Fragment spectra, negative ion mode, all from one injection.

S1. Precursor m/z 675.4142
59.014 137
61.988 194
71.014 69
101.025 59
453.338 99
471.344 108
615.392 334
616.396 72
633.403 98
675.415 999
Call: Low-mass fragments fit 101.025 C4H5O3-, 71.014 C3H3O2-, 59.014 C2H3O2-. No confident formula. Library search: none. Collision energy 27.5.

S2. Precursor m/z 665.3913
59.014 37
71.014 38
89.025 38
101.025 34
179.057 33
423.282 44
439.322 116 C29H43O3-
441.338 32
485.327 999 C30H45O5-
486.331 190
Call: Ion C36H57O11-, likely [M-H]- of C36H58O11; structure open. (p = 0.77). Collision energy 27.5.

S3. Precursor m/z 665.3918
60.993 11
71.014 10
423.327 79 C29H43O2-
424.331 13
485.327 999 C30H45O5-
486.331 182
Call: Ion C36H57O11-, likely [M-H]- of C36H58O11; structure open. (p = 0.75). Collision energy 27.5.

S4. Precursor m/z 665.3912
59.014 56 C2H3O2-
71.014 66 C3H3O2-
89.025 81 C3H5O3-
101.025 46 C4H5O3-
113.025 20
179.056 52 C6H11O6-
423.327 107 C29H43O2-
424.332 18
485.327 999 C30H45O5-
486.331 196
Call: Ion C36H57O11-, likely [M-H]- of C36H58O11; structure open. (p = 0.78). Collision energy 27.5.

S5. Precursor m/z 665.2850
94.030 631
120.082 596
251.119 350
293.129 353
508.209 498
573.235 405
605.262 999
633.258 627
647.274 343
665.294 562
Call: Low-mass fragments fit 120.082 C8H10N-, 94.030 C5H4NO-. No confident formula. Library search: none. Collision energy 27.5.

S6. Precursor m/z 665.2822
59.014 79 C2H3O2-
61.988 76
133.030 296 C8H5O2-
135.045 152 C8H7O2-
161.025 999 C9H5O3-
179.035 173 C9H7O4-
575.250 493 C30H39O11- loss of C3H6O3
576.253 95
629.262 91 C33H41O12- loss of 2 H2O
665.273 78
Call: Tentative composition C33H45O14-. (p = 0.59). Collision energy 27.5.

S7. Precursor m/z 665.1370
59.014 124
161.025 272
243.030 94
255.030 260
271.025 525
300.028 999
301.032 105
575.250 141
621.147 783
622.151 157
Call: Mass differences fit CO2 to 621.147. Low-mass fragments fit 59.014 C2H3O2-. No confident formula. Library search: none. Collision energy 27.5.

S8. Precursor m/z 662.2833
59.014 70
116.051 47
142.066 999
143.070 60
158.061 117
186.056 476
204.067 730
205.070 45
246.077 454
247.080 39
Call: Low-mass fragments fit 142.066 C10H8N-, 59.014 C2H3O2-. No confident formula. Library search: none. Collision energy 27.5.

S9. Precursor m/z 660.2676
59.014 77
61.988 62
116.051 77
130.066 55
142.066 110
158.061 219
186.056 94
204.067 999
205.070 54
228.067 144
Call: Low-mass fragments fit 142.066 C10H8N-, 130.066 C9H8N-, 116.051 C8H6N-, 59.014 C2H3O2-. No confident formula. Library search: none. Collision energy 27.5.

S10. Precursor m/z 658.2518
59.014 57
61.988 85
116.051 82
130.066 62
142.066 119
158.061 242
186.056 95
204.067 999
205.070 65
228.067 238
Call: Low-mass fragments fit 142.066 C10H8N-, 130.066 C9H8N-, 116.051 C8H6N-, 59.014 C2H3O2-. No confident formula. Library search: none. Collision energy 27.5.

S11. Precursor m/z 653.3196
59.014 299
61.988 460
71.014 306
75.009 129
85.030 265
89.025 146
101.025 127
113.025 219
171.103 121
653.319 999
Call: Low-mass fragments fit 171.103 C9H15O3-, 113.025 C5H5O3-, 101.025 C4H5O3-, 89.025 C3H5O3-, 85.030 C4H5O2-, 75.009 C2H3O3-, 71.014 C3H3O2-, 59.014 C2H3O2-. Ranked ion formulas (unconfirmed): C32H50N2O10P-, score 0.13. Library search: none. Collision energy 27.5.

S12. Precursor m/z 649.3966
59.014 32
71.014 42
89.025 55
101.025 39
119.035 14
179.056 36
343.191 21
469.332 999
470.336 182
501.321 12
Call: Low-mass fragments fit 89.025 C3H5O3-. Ranked ion formulas (unconfirmed): C37H53N4O6-, score 0.17. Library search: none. Collision energy 27.5.

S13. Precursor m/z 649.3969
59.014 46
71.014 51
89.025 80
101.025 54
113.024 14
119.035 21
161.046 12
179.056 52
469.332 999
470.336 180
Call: Low-mass fragments fit 101.025 C4H5O3-, 89.025 C3H5O3-, 71.014 C3H3O2-. Ranked ion formulas (unconfirmed): C37H53N4O6-, score 0.14. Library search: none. Collision energy 27.5.

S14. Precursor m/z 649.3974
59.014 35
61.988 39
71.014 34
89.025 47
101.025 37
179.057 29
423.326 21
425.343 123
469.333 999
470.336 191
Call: Ranked ion formulas (unconfirmed): C35H58N2O7P-, score 0.11. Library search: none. Collision energy 27.5.

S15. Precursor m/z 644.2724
59.014 641 C2H3O2-
61.988 573
71.014 190 C3H3O2-
142.066 250 C10H8N-
186.056 230 C11H8NO2-
204.067 336 C11H10NO3-
522.224 283 C28H32N3O7-
558.271 213 C31H36N5O5- loss of C3H2O3
600.282 999 C33H38N5O6- loss of CO2
601.285 223
Call: Tentative composition C34H38N5O8-. (p = 0.56). Collision energy 27.5.

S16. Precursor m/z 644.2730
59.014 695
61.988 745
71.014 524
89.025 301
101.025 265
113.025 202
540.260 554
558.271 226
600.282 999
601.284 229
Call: Low-mass fragments fit 113.025 C5H5O3-, 101.025 C4H5O3-, 89.025 C3H5O3-, 71.014 C3H3O2-, 59.014 C2H3O2-. No confident formula. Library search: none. Collision energy 27.5.

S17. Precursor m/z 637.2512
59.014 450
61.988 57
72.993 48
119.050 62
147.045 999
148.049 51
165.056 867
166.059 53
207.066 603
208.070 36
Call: Low-mass fragments fit 59.014 C2H3O2-. Ranked ion formulas (unconfirmed): C32H37N4O10-, score 0.15. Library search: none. Collision energy 27.5.

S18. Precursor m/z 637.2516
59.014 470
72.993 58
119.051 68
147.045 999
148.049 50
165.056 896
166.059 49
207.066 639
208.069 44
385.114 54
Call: Low-mass fragments fit 72.993 C2HO3-, 59.014 C2H3O2-. No confident formula. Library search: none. Collision energy 27.5.

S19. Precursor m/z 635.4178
59.014 166 C2H3O2-
61.988 73
71.014 235 C3H3O2-
89.025 329 C3H5O3-
101.025 139 C4H5O3-
113.025 64 C5H5O3-
119.035 51 C4H7O4-
179.056 209 C6H11O6-
455.353 999 C30H47O3-
456.356 182
Call: Tentative composition C36H59O9-. (p = 0.83). Collision energy 27.5.

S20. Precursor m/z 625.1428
151.004 70
271.025 576
272.028 48
299.020 999
300.026 201
301.035 434 C15H9O7-
462.080 215 C21H18O12-•
463.088 329 C21H19O12-
464.091 48
625.142 841 C27H29O17- precursor
Call: [M-H]- of C27H30O17; a weak lead is q-Gal-glu, O=c1c(OC2OC(CO)C(O)C(O)C2O)c(-c2ccc(O)c(O)c2)oc2cc(OC3OC(CO)C(O)C(O)C3O)cc(O)c12 or something close to it. (p = 0.65). Collision energy 27.5.
Chance of each structure for C27H30O17 [M-H]-: q-Gal-glu, O=c1c(OC2OC(CO)C(O)C(O)C2O)c(-c2ccc(O)c(O)c2)oc2cc(OC3OC(CO)C(O)C(O)C3O)cc(O)c12 0.65 | COC1OC(Oc2cc(O)c3c(=O)c(OC4OC(CO)C(O)C(O)C4O)c(-c4ccc(O)c(O)c4)oc3c2)C(O)C(O)C1O 0.04 | none of these 0.31

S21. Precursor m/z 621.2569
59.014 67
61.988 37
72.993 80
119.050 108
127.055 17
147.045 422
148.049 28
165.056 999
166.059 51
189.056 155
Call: Low-mass fragments fit 72.993 C2HO3-, 59.014 C2H3O2-. No confident formula. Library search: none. Collision energy 27.5.

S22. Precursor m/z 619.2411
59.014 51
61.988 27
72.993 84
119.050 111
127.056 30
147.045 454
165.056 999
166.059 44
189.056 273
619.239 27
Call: Low-mass fragments fit 72.993 C2HO3-, 59.014 C2H3O2-. No confident formula. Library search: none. Collision energy 27.5.

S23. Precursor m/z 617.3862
117.035 94 C8H5O-
119.050 69 C8H7O-
121.030 16 C7H5O2-
123.045 6
145.030 293 C9H5O2-
146.033 14
163.040 57 C9H7O3-
453.338 22 C30H45O3-
573.395 6
617.386 999 C39H53O6- precursor
Call: [M-H]- of C39H54O6; a weak lead is 3-O-E-p-coumaroyl alphitolic acid, C=C(C)C1CCC2(C(=O)O)CCC3(C)C(CCC4C5(C)CC(O)C(OC(=O)C=Cc6ccc(O)cc6)C(C)(C)C5CCC43C)C12 or something close to it. Likely class: Prenol lipids. (p = 0.66). Collision energy 27.5.
Chance of each structure for C39H54O6 [M-H]-: 3-O-cis-Coumaroylmaslinic acid, CC1(C)CCC2(C(=O)O)CCC3(C)C(=CCC4C5(C)CC(O)C(OC(=O)C=Cc6ccc(O)cc6)C(C)(C)C5CCC43C)C2C1 0.10 | CC1CCC2(C(=O)O)CCC3(C)C(=CCC4C5(C)CC(O)C(OC(=O)C=Cc6ccc(O)cc6)C(C)(C)C5CCC43C)C2C1C 0.05 | 3-O-E-p-coumaroyl alphitolic acid, C=C(C)C1CCC2(C(=O)O)CCC3(C)C(CCC4C5(C)CC(O)C(OC(=O)C=Cc6ccc(O)cc6)C(C)(C)C5CCC43C)C12 0.05 | CC1CC(C(=O)O)C2CCC3(C)C(=CCC4C5(C)CC(O)C(OC(=O)C=Cc6ccc(O)cc6)C(C)(C)C5CCC43C)C2C1C 0.04 | none of these 0.76

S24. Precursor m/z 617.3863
117.035 104 C8H5O-
119.050 66 C8H7O-
121.030 14 C7H5O2-
145.030 293 C9H5O2-
146.034 11
162.032 6
163.040 54 C9H7O3-
453.340 17
573.397 7
617.386 999 C39H53O6- precursor
Call: [M-H]- of C39H54O6; a weak lead is 3-O-E-p-coumaroyl alphitolic acid, C=C(C)C1CCC2(C(=O)O)CCC3(C)C(CCC4C5(C)CC(O)C(OC(=O)C=Cc6ccc(O)cc6)C(C)(C)C5CCC43C)C12 or something close to it. Likely class: Prenol lipids. (p = 0.66). Collision energy 27.5.
Chance of each structure for C39H54O6 [M-H]-: 3-O-cis-Coumaroylmaslinic acid, CC1(C)CCC2(C(=O)O)CCC3(C)C(=CCC4C5(C)CC(O)C(OC(=O)C=Cc6ccc(O)cc6)C(C)(C)C5CCC43C)C2C1 0.10 | CC1CCC2(C(=O)O)CCC3(C)C(=CCC4C5(C)CC(O)C(OC(=O)C=Cc6ccc(O)cc6)C(C)(C)C5CCC43C)C2C1C 0.05 | 3-O-E-p-coumaroyl alphitolic acid, C=C(C)C1CCC2(C(=O)O)CCC3(C)C(CCC4C5(C)CC(O)C(OC(=O)C=Cc6ccc(O)cc6)C(C)(C)C5CCC43C)C12 0.05 | CC1CC(C(=O)O)C2CCC3(C)C(=CCC4C5(C)CC(O)C(OC(=O)C=Cc6ccc(O)cc6)C(C)(C)C5CCC43C)C2C1C 0.04 | none of these 0.76

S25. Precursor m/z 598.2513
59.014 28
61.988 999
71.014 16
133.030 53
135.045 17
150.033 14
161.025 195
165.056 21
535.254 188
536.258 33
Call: Ranked ion formulas (unconfirmed): C28H40NO13-, score 0.29. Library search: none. Collision energy 27.5.

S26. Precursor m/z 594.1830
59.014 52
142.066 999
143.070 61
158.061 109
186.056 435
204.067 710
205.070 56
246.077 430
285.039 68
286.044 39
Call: Low-mass fragments fit 142.066 C10H8N-, 59.014 C2H3O2-. No confident formula. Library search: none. Collision energy 27.5.

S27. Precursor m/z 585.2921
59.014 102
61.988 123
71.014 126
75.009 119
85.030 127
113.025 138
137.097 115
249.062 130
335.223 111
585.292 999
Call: Ranked ion formulas (unconfirmed): C29H45O12-, score 0.59; C30H41N4O8-, score 0.41. Under C29H45O12-: peaks explained: 335.223 C20H31O4-, 249.062 C9H13O8-, 137.097 C9H13O-, 113.025 C5H5O3-, 85.030 C4H5O2-, 75.009 C2H3O3-, 71.014 C3H3O2-, 59.014 C2H3O2-. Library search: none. Collision energy 27.5.

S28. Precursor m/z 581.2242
59.014 268 C2H3O2-
71.014 169 C3H3O2-
89.025 106 C3H5O3-
101.025 129 C4H5O3-
138.032 136 C7H6O3-•
153.056 103 C8H9O3-
233.082 97 C13H13O4-
373.129 115 C20H21O7-
419.171 264 C22H27O8-
581.225 999 C28H37O13- precursor
Call: Ion C28H37O13-, likely [M-H]- of C28H38O13; structure open. (p = 1.00). Collision energy 27.5.
Chance of each structure for C28H38O13 [M-H]-: Lyoniresinol 9-glucoside, COc1cc(C2c3c(cc(OC)c(O)c3OC)CC(COC3OC(CO)C(O)C(O)C3O)C2CO)cc(OC)c1O 0.10 | Lyoniresinol 9'-glucoside, COc1cc(C2c3c(cc(OC)c(O)c3OC)CC(CO)C2COC2OC(CO)C(O)C(O)C2O)cc(OC)c1O 0.08 | none of these 0.82

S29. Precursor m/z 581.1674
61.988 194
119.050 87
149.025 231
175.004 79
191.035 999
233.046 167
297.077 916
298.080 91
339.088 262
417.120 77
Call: Ranked ion formulas (unconfirmed): C31H25N4O8-, score 0.26. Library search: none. Collision energy 27.5.

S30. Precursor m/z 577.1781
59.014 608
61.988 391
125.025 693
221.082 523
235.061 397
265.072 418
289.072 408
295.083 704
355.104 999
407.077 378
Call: Low-mass fragments fit 125.025 C6H5O3-, 59.014 C2H3O2-. Ranked ion formulas (unconfirmed): C25H29N4O12-, score 0.21. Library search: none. Collision energy 27.5.

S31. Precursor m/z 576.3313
59.014 193 C2H3O2-
78.959 71 O3P-
152.996 14
168.043 20
224.069 14
242.080 30
277.217 999 C18H29O2-
278.221 117
502.294 400 C25H45NO7P- loss of C3H6O2
503.297 69
Call: Ion C28H51NO9P-, likely [M+CH3COO]- of C26H48NO7P; structure open. Likely class: Glycerophospholipids. (p = 0.85). Collision energy 27.5.

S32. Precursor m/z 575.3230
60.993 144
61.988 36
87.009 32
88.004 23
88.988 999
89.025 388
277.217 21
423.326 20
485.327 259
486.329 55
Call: Low-mass fragments fit 89.025 C3H5O3-. Ranked ion formulas (unconfirmed): C33H43N4O5-, score 0.25. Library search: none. Collision energy 27.5.

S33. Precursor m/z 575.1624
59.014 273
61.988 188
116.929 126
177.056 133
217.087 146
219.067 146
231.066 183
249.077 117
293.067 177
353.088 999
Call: Low-mass fragments fit 59.014 C2H3O2-. Ranked ion formulas (unconfirmed): C25H27N4O12-, score 0.16. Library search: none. Collision energy 27.5.

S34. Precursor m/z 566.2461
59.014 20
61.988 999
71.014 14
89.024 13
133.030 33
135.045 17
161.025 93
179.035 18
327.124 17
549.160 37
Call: Ranked ion formulas (unconfirmed): C24H40NO14-, score 0.36. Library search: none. Collision energy 27.5.

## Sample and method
Source given for the study: Ziziphus jujuba
Acquired on: Q Exactive
Data set: Reference metabolome of Ziziphus jujuba, several tissues, redundant spectra removed
